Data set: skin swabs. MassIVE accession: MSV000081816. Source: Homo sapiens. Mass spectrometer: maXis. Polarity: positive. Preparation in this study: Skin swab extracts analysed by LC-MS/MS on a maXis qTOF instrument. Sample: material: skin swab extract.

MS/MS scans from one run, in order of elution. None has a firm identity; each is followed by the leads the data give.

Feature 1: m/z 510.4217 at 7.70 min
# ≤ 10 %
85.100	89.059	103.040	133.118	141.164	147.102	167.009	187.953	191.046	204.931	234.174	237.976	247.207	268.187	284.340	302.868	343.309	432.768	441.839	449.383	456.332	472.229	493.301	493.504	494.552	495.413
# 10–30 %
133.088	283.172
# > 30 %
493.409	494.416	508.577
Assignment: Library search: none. Formula: undetermined. By mass alone: 141.164 C10H21+, 89.059 C4H9O2+.

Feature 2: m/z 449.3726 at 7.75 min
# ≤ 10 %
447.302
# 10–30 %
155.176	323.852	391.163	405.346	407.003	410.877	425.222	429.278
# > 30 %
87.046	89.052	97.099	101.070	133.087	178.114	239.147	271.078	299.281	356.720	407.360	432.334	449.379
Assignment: Tentative composition C30H50NaO+. This ion alone may not settle the call. Some main peaks are unassigned, so the spectrum may be mixed.

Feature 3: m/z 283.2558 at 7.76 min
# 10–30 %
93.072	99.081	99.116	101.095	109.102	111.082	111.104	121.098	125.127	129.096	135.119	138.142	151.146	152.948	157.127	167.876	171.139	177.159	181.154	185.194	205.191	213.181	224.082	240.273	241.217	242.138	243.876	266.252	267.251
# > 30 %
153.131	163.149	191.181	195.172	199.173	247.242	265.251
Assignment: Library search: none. Formula: undetermined.

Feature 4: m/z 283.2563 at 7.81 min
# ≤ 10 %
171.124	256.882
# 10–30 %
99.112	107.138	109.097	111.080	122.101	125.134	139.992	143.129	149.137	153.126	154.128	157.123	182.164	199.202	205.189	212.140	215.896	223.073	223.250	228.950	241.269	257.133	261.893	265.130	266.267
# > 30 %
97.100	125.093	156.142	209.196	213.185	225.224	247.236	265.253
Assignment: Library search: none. Formula: undetermined. Precursor loses 2 H2O to 247.236.

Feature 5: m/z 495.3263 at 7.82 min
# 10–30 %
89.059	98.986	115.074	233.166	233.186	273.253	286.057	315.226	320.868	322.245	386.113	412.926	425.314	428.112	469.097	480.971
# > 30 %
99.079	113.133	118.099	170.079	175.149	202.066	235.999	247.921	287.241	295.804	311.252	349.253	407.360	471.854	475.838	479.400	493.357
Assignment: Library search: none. Formula: undetermined. By mass alone: 118.099 C4H12N3O+, 113.133 C8H17+, 89.059 C4H9O2+. Commonly read as 89.059 (polyethylene glycol unit), though other structures fit.

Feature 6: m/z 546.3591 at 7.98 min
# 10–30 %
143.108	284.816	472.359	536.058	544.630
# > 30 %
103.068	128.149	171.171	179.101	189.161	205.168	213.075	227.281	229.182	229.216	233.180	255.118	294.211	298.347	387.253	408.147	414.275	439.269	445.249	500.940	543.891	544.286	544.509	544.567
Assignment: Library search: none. Formula: undetermined. Precursor loses C2H2O3 to 472.359. By mass alone: 143.108 C8H15O2+.

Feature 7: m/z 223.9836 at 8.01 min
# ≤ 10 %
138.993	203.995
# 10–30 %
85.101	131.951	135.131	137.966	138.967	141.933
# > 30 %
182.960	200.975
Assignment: Likely inorganic or metal-containing ion. This scan alone may not settle the call. Estimated probability 0.77.

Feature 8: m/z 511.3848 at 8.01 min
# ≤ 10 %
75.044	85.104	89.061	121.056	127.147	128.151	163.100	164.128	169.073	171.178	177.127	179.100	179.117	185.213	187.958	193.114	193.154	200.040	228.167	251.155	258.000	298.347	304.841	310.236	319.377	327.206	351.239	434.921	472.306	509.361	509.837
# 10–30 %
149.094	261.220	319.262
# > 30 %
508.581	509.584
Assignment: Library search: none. Formula: undetermined. By mass alone: 127.147 C9H19+, 75.044 C3H7O2+.
